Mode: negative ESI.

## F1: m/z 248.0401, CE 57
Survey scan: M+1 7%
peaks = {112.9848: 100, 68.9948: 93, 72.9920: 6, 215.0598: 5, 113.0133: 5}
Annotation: [M+CF3COO]- of C5H5N5; best candidate, uncertain: Adenine, Nc1nc[nH]c2ncnc1-2. This ion alone may not settle the call. Elutes at 95 s.
Fragment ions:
  68.9948 CF3-
  112.9848 C2F3O2-

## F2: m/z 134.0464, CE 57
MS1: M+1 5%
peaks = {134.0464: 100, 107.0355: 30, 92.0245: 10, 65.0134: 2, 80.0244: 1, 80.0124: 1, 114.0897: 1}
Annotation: [M-H]- of C5H5N5; best candidate, uncertain: Adenine, Nc1nc[nH]c2ncnc1-2. This scan alone may not settle the call. Elutes at 96 s.
Candidates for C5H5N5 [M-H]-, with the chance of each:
  Adenine, Nc1nc[nH]c2ncnc1-2 0.61
  none of these 0.39
Fragment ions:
  65.0134 C3HN2- (loss of C2H3N3)
  92.0245 C4H2N3- (loss of CH2N2)
  107.0355 C4H3N4- (loss of HCN)
  134.0464 C5H4N5- (precursor)

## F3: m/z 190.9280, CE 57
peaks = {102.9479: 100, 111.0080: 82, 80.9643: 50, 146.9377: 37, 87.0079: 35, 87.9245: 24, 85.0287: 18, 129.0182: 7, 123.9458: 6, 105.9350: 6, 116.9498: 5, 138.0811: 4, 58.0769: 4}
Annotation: Reads as inorganic or metal-containing ion. The spectrum may be mixed. Elutes at 96 s.

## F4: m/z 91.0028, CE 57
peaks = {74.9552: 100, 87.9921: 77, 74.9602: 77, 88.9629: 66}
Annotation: Reads as inorganic or metal-containing ion. Elutes at 97 s.

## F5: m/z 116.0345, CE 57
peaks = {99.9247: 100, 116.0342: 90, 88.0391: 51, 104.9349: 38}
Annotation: The ion is C4H6NO3-. This scan alone may not settle the call. Elutes at 97 s.

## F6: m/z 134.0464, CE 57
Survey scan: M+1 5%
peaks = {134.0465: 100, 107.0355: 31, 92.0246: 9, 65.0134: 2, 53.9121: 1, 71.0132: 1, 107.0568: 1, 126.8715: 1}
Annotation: [M-H]- of C5H5N5; best candidate, uncertain: Adenine, Nc1nc[nH]c2ncnc1-2. This scan alone may not settle the call. Elutes at 104 s.
Candidates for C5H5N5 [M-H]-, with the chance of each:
  Adenine, Nc1nc[nH]c2ncnc1-2 0.61
  none of these 0.39
Fragment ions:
  65.0134 C3HN2- (loss of C2H3N3)
  92.0246 C4H2N3- (loss of CH2N2)
  107.0355 C4H3N4- (loss of HCN)
  134.0465 C5H4N5- (precursor)

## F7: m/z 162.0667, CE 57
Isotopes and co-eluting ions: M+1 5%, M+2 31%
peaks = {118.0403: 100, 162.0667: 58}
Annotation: Likely formula C8H9N3O ([M-H]-, ion C8H8N3O-). This scan alone may not settle the call. Elutes at 105 s.
Fragment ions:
  118.0403 C6H4N3- (loss of C2H4O)
  162.0667 C8H8N3O- (precursor)

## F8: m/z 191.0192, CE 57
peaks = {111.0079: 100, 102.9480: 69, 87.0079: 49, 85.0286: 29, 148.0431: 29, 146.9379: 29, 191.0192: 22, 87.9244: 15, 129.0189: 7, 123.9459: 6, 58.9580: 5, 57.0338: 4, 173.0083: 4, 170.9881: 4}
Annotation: [M-H]- of C6H8O7, probably Citric acid, O=C(O)CC(O)(CC(=O)O)C(=O)O. Likely class: Carboxylic acids and derivatives. The spectrum may be mixed. Elutes at 105 s.
Candidates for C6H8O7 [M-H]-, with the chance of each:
  Citric acid, O=C(O)CC(O)(CC(=O)O)C(=O)O 0.87
  none of these 0.13
Fragment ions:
  57.0338 C3H5O-
  85.0286 C4H5O2-
  87.0079 C3H3O3-
  111.0079 C5H3O3- (loss of CH4O4)
  129.0189 C5H5O4- (loss of CH2O3)
  191.0192 C6H7O7- (precursor)

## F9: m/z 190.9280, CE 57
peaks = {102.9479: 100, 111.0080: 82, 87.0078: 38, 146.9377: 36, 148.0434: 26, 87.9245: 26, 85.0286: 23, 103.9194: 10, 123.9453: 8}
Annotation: Reads as inorganic or metal-containing ion. The spectrum may be mixed. Elutes at 106 s.

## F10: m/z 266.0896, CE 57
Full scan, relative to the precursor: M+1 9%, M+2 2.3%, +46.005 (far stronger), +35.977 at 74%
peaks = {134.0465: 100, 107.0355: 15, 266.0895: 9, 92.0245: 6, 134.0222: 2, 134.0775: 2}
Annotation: [M-H]- of C10H13N5O4, probably Adenosine, Nc1ncnc2c1ncn2C1OC(CO)C(O)C1O. Elutes at 107 s.
Candidates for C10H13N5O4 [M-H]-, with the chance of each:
  Adenosine, Nc1ncnc2c1ncn2C1OC(CO)C(O)C1O 0.78
  none of these 0.22
Fragment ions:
  92.0245 C4H2N3-
  134.0465 C5H4N5- deprotonated adenine
  266.0895 C10H12N5O4- (precursor)

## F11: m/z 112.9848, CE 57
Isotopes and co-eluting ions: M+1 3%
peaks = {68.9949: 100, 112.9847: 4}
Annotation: [M-H]- of C2HF3O2; best candidate, uncertain: Trifluoroacetic acid, O=C(O)C(F)(F)F. Elutes at 108 s.
Candidates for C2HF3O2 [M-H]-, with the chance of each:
  Trifluoroacetic acid, O=C(O)C(F)(F)F 0.60
  none of these 0.40
Fragment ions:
  68.9949 CF3- (loss of CO2)
  112.9847 C2F3O2- (precursor)

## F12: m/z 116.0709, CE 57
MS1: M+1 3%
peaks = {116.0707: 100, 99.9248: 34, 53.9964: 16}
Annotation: Best ion formula, uncertain: C5H10NO2-. This scan alone may not settle the call. Elutes at 108 s.

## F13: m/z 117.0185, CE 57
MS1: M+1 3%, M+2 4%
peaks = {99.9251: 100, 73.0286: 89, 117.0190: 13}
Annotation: [M-H]- of C4H6O4, probably Succinic acid, O=C(O)CCC(=O)O. Elutes at 108 s.

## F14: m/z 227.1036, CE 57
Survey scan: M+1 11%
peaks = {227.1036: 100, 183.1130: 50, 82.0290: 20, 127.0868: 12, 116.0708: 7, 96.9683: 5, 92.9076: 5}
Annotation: Likely Pyroglutamylvaline, CC(C)C(NC(=O)C1CCC(=O)N1)C(=O)O or a close isomer (C10H16N2O4, [M-H]-). Likely class: Carboxylic acids and derivatives. Elutes at 110 s.
Candidates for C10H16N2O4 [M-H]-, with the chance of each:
  Pyroglutamylvaline, CC(C)C(NC(=O)C1CCC(=O)N1)C(=O)O 0.84
  2-[(5-oxopyrrolidine-2-carbonyl)amino]pentanoic acid, CCCC(NC(=O)C1CCC(=O)N1)C(=O)O 0.04
  none of these 0.12
Fragment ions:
  82.0290 C4H4NO-
  116.0708 C5H10NO2-
  127.0868 C6H11N2O-
  183.1130 C9H15N2O2- (loss of CO2)
  227.1036 C10H15N2O4- (precursor)

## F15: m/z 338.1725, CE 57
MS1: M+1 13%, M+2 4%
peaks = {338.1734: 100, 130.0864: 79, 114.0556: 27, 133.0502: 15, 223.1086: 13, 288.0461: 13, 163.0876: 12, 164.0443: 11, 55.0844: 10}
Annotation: Likely formula C16H25N3O5 ([M-H]-, ion C16H24N3O5-). This scan alone may not settle the call. Elutes at 110 s.
Candidates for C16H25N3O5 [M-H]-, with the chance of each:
  CCC(C)C(NC(=O)C1CCCN1C(=O)C1CCC(=O)N1)C(=O)O (in silico) 0.06
  CC(C)CC(NC(=O)C1CCCN1C(=O)C1CCC(=O)N1)C(=O)O (in silico) 0.04
  none of these 0.90
Fragment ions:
  114.0556 C5H8NO2-
  130.0864 C6H12NO2-
  133.0502 C5H9O4-
  163.0876 C9H11N2O-
  164.0443 C7H6N3O2-
  223.1086 C11H15N2O3-
  338.1734 C16H24N3O5- (precursor)

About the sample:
MS platform: Thermo Q Exactive HF hybrid Orbitrap
Run type: medium control
Dose: 20 µM
Material: bacterial growth medium
Treatment: Acebutololhydrochloride
Medium: Brain Heart Infusion
This injection: sample source: bacterial growth media
Data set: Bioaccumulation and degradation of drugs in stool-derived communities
